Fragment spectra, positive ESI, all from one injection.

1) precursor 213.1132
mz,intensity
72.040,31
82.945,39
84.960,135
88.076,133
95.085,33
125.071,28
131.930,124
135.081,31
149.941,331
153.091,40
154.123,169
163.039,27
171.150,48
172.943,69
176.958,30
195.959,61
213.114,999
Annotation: Ion formula probably C11H17O4+. A better scan would help confirm this. It comes off at 1.3 min.

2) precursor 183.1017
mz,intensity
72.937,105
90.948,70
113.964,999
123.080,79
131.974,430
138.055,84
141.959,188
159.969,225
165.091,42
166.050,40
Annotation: Likely inorganic or metal-containing ion. It comes off at 1.3 min.

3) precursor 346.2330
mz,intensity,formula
72.081,156,C4H10N+
86.097,999,C5H12N+
102.091,188,C5H12NO+
123.117,72,C9H15+
146.118,75,C7H16NO2+
199.181,386,C11H23N2O+
201.124,70,C9H17N2O3+
227.176,96,C12H23N2O2+
229.118,90,C10H17N2O4+
Annotation: C16H32N3O5+; most likely C16H31N3O5 as [M+H]+. No structure assigned. Class: Polypeptides. A better scan would help confirm this. It comes off at 1.3 min.

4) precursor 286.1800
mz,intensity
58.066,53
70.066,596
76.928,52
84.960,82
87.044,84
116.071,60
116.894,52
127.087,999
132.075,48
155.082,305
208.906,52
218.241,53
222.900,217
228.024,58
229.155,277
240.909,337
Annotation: Low-mass fragments fit 116.071 C5H10NO2+, 87.044 C4H7O2+, 70.066 C4H8N+, 58.066 C3H8N+. It comes off at 1.4 min.

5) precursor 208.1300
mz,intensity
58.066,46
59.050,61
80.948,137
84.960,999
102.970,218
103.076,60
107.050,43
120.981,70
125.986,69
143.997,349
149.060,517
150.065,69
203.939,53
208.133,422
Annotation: Ion formula probably C10H19NNaO2+. This ion alone may not settle the call. Much of the strong signal is not assigned to this ion. It comes off at 1.4 min.

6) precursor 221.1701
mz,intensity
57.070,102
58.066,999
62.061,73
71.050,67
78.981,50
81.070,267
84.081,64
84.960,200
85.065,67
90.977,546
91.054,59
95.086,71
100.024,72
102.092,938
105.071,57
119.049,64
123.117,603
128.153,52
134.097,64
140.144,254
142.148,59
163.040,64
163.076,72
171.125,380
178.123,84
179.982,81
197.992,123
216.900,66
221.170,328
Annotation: Low-mass fragments fit 102.092 C5H12NO+, 62.061 C2H8NO+, 58.066 C3H8N+, 57.070 C4H9+. It comes off at 1.4 min.

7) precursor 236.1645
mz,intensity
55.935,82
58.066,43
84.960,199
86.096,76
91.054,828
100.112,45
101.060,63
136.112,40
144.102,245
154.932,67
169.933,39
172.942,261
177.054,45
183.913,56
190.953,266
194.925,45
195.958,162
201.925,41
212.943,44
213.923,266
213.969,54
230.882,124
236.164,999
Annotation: Ion formula probably C14H22NO2+. This spectrum alone may not be enough to confirm it. It comes off at 1.4 min.

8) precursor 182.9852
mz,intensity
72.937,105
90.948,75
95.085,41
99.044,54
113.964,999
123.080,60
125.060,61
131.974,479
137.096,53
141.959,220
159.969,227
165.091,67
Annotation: Likely inorganic or metal-containing ion. It comes off at 1.4 min.

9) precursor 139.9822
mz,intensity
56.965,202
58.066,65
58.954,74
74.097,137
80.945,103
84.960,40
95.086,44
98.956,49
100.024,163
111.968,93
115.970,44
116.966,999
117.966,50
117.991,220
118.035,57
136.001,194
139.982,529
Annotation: Likely inorganic or metal-containing ion. A better scan would help confirm this. It comes off at 1.4 min.

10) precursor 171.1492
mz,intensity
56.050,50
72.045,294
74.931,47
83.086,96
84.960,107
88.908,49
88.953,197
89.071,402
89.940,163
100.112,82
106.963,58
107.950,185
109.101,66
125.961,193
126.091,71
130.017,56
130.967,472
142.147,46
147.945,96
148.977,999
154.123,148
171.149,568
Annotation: Ion formula probably C9H19N2O+. Much of the strong signal is not assigned to this ion. It comes off at 1.4 min.

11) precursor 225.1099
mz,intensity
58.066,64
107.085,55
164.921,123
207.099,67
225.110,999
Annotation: Ion formula probably C10H18NaO4+. It comes off at 1.4 min.

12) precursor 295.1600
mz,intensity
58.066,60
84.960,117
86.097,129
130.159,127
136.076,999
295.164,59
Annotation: Low-mass fragments fit 86.097 C5H12N+, 58.066 C3H8N+. Formula candidates: C10H23N4O6+, score 0.10. It comes off at 1.4 min.

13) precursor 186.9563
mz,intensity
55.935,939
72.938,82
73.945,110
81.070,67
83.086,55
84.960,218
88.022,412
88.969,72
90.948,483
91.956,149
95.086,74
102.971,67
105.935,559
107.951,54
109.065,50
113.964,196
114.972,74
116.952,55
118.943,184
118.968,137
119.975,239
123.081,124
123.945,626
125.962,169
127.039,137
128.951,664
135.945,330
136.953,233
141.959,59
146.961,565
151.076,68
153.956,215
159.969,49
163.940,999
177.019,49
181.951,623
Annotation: Likely inorganic or metal-containing ion. It comes off at 1.4 min.

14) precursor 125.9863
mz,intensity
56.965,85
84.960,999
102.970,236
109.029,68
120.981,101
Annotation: Probably not a sample metabolite as such: calcium adduct ion, CaC3H4NO2+. It comes off at 1.4 min.

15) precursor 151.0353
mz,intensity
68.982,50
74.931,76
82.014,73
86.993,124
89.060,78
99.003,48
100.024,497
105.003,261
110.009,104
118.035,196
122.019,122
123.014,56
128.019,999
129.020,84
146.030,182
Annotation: Probably not a sample metabolite as such: magnesium adduct ion, MgC5H7N2O2+. It comes off at 1.4 min.

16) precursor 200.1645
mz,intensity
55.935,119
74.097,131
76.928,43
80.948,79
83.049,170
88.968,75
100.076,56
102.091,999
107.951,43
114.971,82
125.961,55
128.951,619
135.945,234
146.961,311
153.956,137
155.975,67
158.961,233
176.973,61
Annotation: Composition C11H22NO2+; not identified further. Much of the strong signal is not assigned to this ion. It comes off at 1.4 min.

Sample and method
Source given for the study: environmental samples
MS platform: Q Exactive
Preparation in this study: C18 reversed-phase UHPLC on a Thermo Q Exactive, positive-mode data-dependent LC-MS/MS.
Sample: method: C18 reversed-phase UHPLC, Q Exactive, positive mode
Project: EMP 500 Metabolomics
Accession: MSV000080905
